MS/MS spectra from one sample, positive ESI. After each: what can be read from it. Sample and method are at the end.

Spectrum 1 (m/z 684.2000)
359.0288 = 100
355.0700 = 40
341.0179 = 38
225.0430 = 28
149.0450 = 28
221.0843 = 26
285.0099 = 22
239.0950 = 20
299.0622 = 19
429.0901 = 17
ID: Reads as siloxane background ion. Retention time: 0.1 min.

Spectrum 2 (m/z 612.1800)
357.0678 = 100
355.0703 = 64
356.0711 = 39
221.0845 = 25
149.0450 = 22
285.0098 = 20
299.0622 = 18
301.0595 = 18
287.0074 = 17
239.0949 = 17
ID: Reads as siloxane background ion. A better scan would help confirm this. Retention time: 0.1 min.

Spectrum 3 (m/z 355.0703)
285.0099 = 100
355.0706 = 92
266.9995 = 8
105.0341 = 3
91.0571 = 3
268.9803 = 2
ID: Reads as siloxane background ion. Retention time: 0.3 min.

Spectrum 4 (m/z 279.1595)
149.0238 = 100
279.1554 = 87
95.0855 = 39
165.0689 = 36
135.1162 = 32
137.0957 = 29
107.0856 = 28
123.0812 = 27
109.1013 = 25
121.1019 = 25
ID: [M+H]+ of C16H22O4; a weak lead is Dibutyl phthalate, CCCCOC(=O)c1ccccc1C(=O)OCCCC or something close to it. Likely class: Benzene and substituted derivatives. Retention time: 0.3 min.
Chance of each structure for C16H22O4 [M+H]+: 0.09 Dibutyl phthalate, CCCCOC(=O)c1ccccc1C(=O)OCCCC; 0.03 Octyl hydrogen phthalate, CCCCCCCCOC(=O)c1ccccc1C(=O)O; 0.88 something else
Assigned peaks: 149.0238 C8H5O3+; 137.0957 C9H13O+; 135.1162 C10H15+; 123.0812 C8H11O+; 121.1019 C9H13+; 109.1013 C8H13+; 107.0856 C8H11+; 95.0855 C7H11+

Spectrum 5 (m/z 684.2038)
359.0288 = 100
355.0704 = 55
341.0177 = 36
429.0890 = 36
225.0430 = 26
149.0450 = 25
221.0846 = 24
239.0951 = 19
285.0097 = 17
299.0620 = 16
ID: Reads as siloxane background ion. Retention time: 1.1 min.

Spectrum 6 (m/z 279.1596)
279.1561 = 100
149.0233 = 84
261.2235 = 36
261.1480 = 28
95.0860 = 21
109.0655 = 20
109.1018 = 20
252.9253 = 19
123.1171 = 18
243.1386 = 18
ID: Ion C16H23O4+, likely [M+H]+ of C16H22O4; structure open. Likely class: Benzene and substituted derivatives. Retention time: 1.4 min.
Chance of each structure for C16H22O4 [M+H]+: 0.13 Dibutyl phthalate, CCCCOC(=O)c1ccccc1C(=O)OCCCC; 0.04 Diisobutyl phthalate, CC(C)COC(=O)c1ccccc1C(=O)OCC(C)C; 0.03 Octyl hydrogen phthalate, CCCCCCCCOC(=O)c1ccccc1C(=O)O; 0.80 something else
Assigned peaks: 261.1480 C16H21O3+ loss of H2O; 243.1386 C16H19O2+ loss of 2 H2O; 149.0233 C8H5O3+; 123.1171 C9H15+; 109.1018 C8H13+; 109.0655 C7H9O+; 95.0860 C7H11+

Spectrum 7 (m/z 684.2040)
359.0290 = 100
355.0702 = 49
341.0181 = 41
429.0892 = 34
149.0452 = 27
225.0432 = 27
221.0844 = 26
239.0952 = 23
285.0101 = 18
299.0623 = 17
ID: Reads as siloxane background ion. Retention time: 2.2 min.

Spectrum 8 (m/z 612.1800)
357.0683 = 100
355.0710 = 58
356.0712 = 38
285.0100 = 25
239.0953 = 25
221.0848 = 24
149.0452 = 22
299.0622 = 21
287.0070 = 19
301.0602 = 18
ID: Reads as siloxane background ion. A better scan would help confirm this. Retention time: 2.3 min.

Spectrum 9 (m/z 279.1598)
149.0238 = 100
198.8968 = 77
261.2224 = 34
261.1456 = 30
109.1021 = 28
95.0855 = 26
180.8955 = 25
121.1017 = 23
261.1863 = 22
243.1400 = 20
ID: Ion C16H23O4+, likely [M+H]+ of C16H22O4; structure open. Retention time: 2.4 min.

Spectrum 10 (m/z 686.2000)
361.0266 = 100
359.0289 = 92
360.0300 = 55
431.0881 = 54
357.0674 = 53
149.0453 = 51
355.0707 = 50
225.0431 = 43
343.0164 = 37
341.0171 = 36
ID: Reads as siloxane background ion. Retention time: 2.6 min.

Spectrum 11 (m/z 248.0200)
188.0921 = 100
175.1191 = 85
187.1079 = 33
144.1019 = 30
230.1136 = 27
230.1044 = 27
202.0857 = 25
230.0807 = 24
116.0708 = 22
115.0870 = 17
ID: Formula: undetermined. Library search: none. Retention time: 2.7 min.

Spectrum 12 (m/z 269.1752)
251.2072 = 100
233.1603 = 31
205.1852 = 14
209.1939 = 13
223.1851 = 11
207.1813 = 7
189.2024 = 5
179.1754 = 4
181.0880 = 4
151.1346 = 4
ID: Ion formula C15H25O4+; adduct and structure open. A better scan would help confirm this. Some main peaks are unassigned, so the spectrum may be mixed. Retention time: 2.7 min.

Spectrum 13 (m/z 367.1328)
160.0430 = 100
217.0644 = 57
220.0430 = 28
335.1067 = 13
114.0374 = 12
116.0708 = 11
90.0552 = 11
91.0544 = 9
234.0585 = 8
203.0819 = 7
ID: [M+H]+ of C17H22N2O5S, probably COC(=O)C(NC(=O)Cc1ccccc1)C1NC(C(=O)O)C(C)(C)S1. Likely class: Carboxylic acids and derivatives. Retention time: 2.7 min.
Chance of each structure for C17H22N2O5S [M+H]+: 0.72 COC(=O)C(NC(=O)Cc1ccccc1)C1NC(C(=O)O)C(C)(C)S1; 0.28 something else
Assigned peaks: 335.1067 C16H19N2O4S+ loss of CH4O; 234.0585 C12H12NO2S+; 220.0430 C11H10NO2S+; 203.0819 C11H11N2O2+; 160.0430 C6H10NO2S+; 116.0708 C5H10NO2+; 114.0374 C5H8NS+; 91.0544 C7H7+ benzyl/tropylium; 90.0552 C3H8NO2+

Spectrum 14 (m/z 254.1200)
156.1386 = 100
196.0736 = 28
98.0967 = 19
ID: Low-mass fragments fit 156.1386 C9H18NO+, 98.0967 C6H12N+. Tentative formulas, best first: C13H20NO2S+, score 0.14. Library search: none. Retention time: 2.7 min.

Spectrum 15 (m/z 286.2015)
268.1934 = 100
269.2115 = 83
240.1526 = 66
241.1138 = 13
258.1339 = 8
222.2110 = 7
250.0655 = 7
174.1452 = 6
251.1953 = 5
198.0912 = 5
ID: Ion formula probably C15H28NO4+. Some main peaks are unassigned, so the spectrum may be mixed. Retention time: 2.8 min.

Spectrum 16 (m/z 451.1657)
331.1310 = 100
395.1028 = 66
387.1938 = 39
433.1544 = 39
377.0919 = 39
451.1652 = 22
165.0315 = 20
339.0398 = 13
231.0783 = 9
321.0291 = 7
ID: Losses from the precursor: H2O to 433.1544, C4H8 to 395.1028. Tentative formulas, best first: C19H33O8P2+, score 0.42. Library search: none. Retention time: 2.9 min.

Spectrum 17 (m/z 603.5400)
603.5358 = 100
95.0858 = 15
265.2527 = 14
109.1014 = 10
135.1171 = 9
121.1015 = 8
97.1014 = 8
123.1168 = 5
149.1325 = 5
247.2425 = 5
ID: Low-mass fragments fit 149.1325 C11H17+, 135.1171 C10H15+, 123.1168 C9H15+, 121.1015 C9H13+, 109.1014 C8H13+, 97.1014 C7H13+, 95.0858 C7H11+. Formula: undetermined. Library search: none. Retention time: 3.0 min.

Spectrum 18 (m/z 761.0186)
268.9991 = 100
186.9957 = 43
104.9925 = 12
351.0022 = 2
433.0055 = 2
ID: Probably not a sample metabolite as such: salt cluster ion, C18H27O18Na10+. Retention time: 3.1 min.

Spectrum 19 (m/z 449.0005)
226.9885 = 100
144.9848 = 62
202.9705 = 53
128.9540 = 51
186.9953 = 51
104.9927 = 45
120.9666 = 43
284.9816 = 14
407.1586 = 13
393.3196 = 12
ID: Reads as inorganic or metal-containing ion. Retention time: 3.3 min.

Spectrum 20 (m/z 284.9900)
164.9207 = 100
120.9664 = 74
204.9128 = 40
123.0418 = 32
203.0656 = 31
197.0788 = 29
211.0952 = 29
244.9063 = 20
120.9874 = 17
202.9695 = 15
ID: Reads as inorganic or metal-containing ion. Retention time: 3.3 min.

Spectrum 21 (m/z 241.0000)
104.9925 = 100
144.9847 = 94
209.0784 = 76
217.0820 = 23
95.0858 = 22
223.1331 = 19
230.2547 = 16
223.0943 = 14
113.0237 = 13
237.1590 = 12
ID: Low-mass fragments fit 113.0237 C5H5O3+. Formula: undetermined. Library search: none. Retention time: 3.3 min.

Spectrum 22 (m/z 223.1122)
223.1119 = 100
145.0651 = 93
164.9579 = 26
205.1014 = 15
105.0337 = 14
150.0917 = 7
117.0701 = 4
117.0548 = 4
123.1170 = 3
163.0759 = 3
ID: Ion formula probably C16H15O+. The call may need more than this one scan. Retention time: 3.7 min.
Chance of each structure for C16H14O [M+H]+: 0.19 Dypnone, CC(=CC(=O)c1ccccc1)c1ccccc1; 0.03 2-methyl-1,3-diphenylprop-2-en-1-one, CC(=Cc1ccccc1)C(=O)c1ccccc1; 0.78 something else
Assigned peaks: 223.1119 precursor; 205.1014 C16H13+ loss of H2O; 145.0651 C10H9O+ loss of C6H6; 117.0701 C9H9+; 105.0337 C7H5O+

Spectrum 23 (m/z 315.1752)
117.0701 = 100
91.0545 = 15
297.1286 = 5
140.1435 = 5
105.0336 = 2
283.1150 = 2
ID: Ion formula probably C23H23O+. Retention time: 3.8 min.
Assigned peaks: 117.0701 C9H9+; 91.0545 C7H7+

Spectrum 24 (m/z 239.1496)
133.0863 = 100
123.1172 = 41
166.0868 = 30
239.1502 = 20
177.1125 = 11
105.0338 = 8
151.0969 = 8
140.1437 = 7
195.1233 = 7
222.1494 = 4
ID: [M+H]+ of C10H22O6, probably pentaethylene glycol, OCCOCCOCCOCCOCCO. Likely class: Organooxygen compounds. Retention time: 3.8 min.
Chance of each structure for C10H22O6 [M+H]+: 0.75 pentaethylene glycol, OCCOCCOCCOCCOCCO; 0.25 something else
Assigned peaks: 239.1502 precursor; 195.1233 C8H19O5+ loss of C2H4O; 177.1125 C8H17O4+ loss of C2H6O2; 151.0969 C6H15O4+ loss of C4H8O2; 133.0863 C6H13O3+; 123.1172 C9H15+; 105.0338 C7H5O+

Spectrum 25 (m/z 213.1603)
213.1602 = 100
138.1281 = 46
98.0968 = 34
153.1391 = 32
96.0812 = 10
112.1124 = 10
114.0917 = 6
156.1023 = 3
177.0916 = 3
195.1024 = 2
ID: Ion formula probably C11H21N2O2+. Retention time: 3.9 min.
Assigned peaks: 213.1602 precursor; 156.1023 C8H14NO2+ loss of C3H7N; 153.1391 C9H17N2+ loss of C2H4O2; 138.1281 C9H16N+ loss of C2H5NO2; 114.0917 C6H12NO+ loss of C5H9NO; 112.1124 C7H14N+; 98.0968 C6H12N+; 96.0812 C6H10N+

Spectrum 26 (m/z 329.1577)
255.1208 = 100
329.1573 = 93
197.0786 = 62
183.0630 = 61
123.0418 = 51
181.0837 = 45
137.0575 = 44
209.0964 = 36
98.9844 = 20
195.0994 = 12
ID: Ion C14H26NaO7+, likely [M+Na]+ of C14H26O7; structure open. Retention time: 4.0 min.
Assigned peaks: 329.1573 precursor; 255.1208 C11H20NaO5+ loss of C3H6O2; 197.0786 C8H14NaO4+; 195.0994 C9H16NaO3+; 183.0630 C7H12NaO4+; 181.0837 C8H14NaO3+; 137.0575 C6H10NaO2+; 123.0418 C5H8NaO2+

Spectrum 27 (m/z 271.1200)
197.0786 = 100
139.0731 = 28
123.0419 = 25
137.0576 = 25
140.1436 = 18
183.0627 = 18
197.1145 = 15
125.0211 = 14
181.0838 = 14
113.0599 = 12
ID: Low-mass fragments fit 140.1436 C9H18N+. Formula: undetermined. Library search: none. Retention time: 4.1 min.

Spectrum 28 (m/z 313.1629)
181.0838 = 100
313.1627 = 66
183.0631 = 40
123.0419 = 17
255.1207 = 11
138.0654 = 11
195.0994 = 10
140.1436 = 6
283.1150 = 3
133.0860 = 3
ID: Ion C14H26NaO6+, likely [M+Na]+ of C14H26O6; structure open. Retention time: 4.2 min.
Assigned peaks: 313.1627 precursor; 255.1207 C11H20NaO5+ loss of C3H6O; 195.0994 C9H16NaO3+; 183.0631 C7H12NaO4+; 181.0838 C8H14NaO3+; 123.0419 C5H8NaO2+

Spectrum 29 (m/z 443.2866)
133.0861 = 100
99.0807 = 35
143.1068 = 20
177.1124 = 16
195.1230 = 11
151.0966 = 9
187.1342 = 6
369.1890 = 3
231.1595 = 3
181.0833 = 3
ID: Ion C20H43O10+, likely [M+H]+ of C20H42O10; structure open. Likely class: Organooxygen compounds. Retention time: 4.2 min.
Chance of each structure for C20H42O10 [M+H]+: 0.19 OCCOCCOCCOCCOCCCCOCCOCCOCCOCCO; 0.81 something else
Assigned peaks: 195.1230 C8H19O5+; 187.1342 C10H19O3+; 177.1124 C8H17O4+; 151.0966 C6H15O4+; 143.1068 C8H15O2+; 133.0861 C6H13O3+; 99.0807 C6H11O+

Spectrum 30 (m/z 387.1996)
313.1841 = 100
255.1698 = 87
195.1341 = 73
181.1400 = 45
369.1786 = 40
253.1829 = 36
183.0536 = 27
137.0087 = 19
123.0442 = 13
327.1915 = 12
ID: Ion formula probably C17H32NaO8+. A better scan would help confirm this. Retention time: 4.6 min.

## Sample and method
Sample origin: Homo sapiens
Instrument: LTQ Orbitrap Velos
Extract: MPLEx chloroform/methanol, lipid phase
Treatment: icMERS-CoV infection
Material: primary human airway epithelial cells
Time: 48 h
Method: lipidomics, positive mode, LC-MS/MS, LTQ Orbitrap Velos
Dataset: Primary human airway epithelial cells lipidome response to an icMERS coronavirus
